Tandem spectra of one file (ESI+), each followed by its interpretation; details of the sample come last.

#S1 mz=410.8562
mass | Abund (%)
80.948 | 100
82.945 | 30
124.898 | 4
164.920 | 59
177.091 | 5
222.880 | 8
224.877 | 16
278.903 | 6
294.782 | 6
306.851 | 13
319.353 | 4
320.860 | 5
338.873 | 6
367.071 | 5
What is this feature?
Likely inorganic or metal-containing ion. Elutes at 0.6 min.

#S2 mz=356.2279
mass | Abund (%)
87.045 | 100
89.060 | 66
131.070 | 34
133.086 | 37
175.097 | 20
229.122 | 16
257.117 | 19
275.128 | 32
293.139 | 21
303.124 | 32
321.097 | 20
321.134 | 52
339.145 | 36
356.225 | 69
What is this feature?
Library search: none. Formula: undetermined. Small ions: 133.086 C6H13O3+, 131.070 C6H11O3+, 89.060 C4H9O2+, 87.045 C4H7O2+. Possible markers: 133.086 (polyethylene glycol unit), 89.060 (polyethylene glycol unit). Elutes at 4.3 min.

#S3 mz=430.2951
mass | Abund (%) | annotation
85.029 | 80 | C4H5O2+
95.050 | 15 | C6H7O+
95.086 | 19 | C7H11+
96.081 | 38 | C6H10N+
107.086 | 13 | C8H11+
109.102 | 20 | C8H13+
112.076 | 51 | C6H10NO+
119.086 | 14 | C9H11+
175.112 | 26 | C12H15O+
219.087 | 21 | 
221.117 | 100 | C13H17O3+
277.181 | 14 | C17H25O3+
395.244 | 94 | 
430.296 | 39 | precursor
Which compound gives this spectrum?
Tentative composition C26H40NO4+. Elutes at 8.8 min.

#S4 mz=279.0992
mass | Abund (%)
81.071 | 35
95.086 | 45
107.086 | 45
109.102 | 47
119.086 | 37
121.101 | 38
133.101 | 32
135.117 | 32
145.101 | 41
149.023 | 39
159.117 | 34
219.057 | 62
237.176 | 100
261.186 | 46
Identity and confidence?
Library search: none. Formula: undetermined. Small ions: 159.117 C12H15+, 135.117 C10H15+, 133.101 C10H13+, 121.101 C9H13+, 119.086 C9H11+, 109.102 C8H13+, 107.086 C8H11+, 95.086 C7H11+. Elutes at 9.8 min.

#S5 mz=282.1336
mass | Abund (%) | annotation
81.070 | 19 | C6H9+
109.065 | 13 | C7H9O+
109.101 | 14 | C8H13+
115.039 | 15 | C5H7O3+
137.097 | 18 | C9H13O+
138.100 | 25 | 
176.107 | 14 | C11H14NO+
179.107 | 38 | C11H15O2+
180.110 | 67 | 
204.102 | 36 | C12H14NO2+ loss of C2H6O3
222.113 | 61 | C12H16NO3+ loss of C2H4O2
232.097 | 14 | C13H14NO3+ loss of CH6O2
250.108 | 100 | C13H16NO4+ loss of CH4O
282.132 | 15 | precursor
What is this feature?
Ion C14H20NO5+, likely [M+H]+ of C14H19NO5; structure open. Elutes at 10.1 min.

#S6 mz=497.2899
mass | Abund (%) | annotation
109.101 | 9 | C8H13+
233.154 | 10 | C15H21O2+
242.220 | 11 | 
313.182 | 31 | C20H25O3+
367.192 | 9 | C23H27O4+
385.201 | 17 | 
402.995 | 10 | 
409.201 | 11 | C25H29O5+ loss of C5H12O
411.253 | 100 | C26H35O4+ loss of C4H6O2
418.021 | 9 | 
437.268 | 18 | 
441.267 | 9 | 
465.263 | 56 | 
497.284 | 16 | 
Best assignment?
Ion C30H41O6+, likely [M+H]+ of C30H40O6; structure open. Elutes at 10.8 min.
Ranked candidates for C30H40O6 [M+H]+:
0.13 COC(=O)C1(C)CCC2(C)CCC3(C)C4CC(=O)c5c(cc(O)c(O)c5C=O)C4(C)CCC3(C)C2C1
0.06 Blepharodol, COC(=O)C1(C)CC2C(C)(CCC3(C)C4CC(=O)c5c(cc(O)c(O)c5C)C4(C)CCC23C)CC1=O
0.81 not listed

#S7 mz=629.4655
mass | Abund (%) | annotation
79.055 | 10 | C6H7+
81.071 | 13 | C6H9+
83.086 | 8 | C6H11+
91.055 | 7 | C7H7+
93.070 | 6 | C7H9+
94.066 | 6 | C6H8N+
95.086 | 11 | C7H11+
97.101 | 7 | C7H13+
109.102 | 7 | C8H13+
119.086 | 7 | C9H11+
250.217 | 23 | C16H28NO+
262.253 | 69 | C18H32N+
470.436 | 100 | 
488.446 | 93 | C32H58NO2+
Identity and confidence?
Composition C34H66N2O6P+; not identified further. Likely class: Organic phosphoric acids and derivatives. Elutes at 10.8 min.

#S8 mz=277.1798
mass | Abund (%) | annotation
179.107 | 12 | C11H15O2+ loss of C6H10O
221.117 | 7 | 
235.169 | 100 | C15H23O2+ loss of C2H2O
277.180 | 93 | precursor
Annotation?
Ion C17H25O3+, likely [M+H]+ of C17H24O3; structure open. Elutes at 11.6 min.
Ranked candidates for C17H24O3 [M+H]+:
0.09 (3,6-ditert-butyl-2-formylphenyl) acetate, CC(=O)Oc1c(C(C)(C)C)ccc(C(C)(C)C)c1C=O
0.04 (2,6-ditert-butyl-4-formylphenyl) acetate, CC(=O)Oc1c(C(C)(C)C)cc(C=O)cc1C(C)(C)C
0.03 CC(=O)OC=C1C=C(C(C)(C)C)C(=O)C(C(C)(C)C)=C1
0.84 not listed

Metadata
Source given for the study: environmental samples
Acquired on: Q Exactive
Preparation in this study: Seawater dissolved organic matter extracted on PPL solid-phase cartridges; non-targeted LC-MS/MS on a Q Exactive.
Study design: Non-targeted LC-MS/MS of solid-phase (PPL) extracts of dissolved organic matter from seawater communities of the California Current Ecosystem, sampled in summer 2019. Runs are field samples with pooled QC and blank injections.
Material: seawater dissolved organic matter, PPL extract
Extract: PPL solid-phase extraction
Setting: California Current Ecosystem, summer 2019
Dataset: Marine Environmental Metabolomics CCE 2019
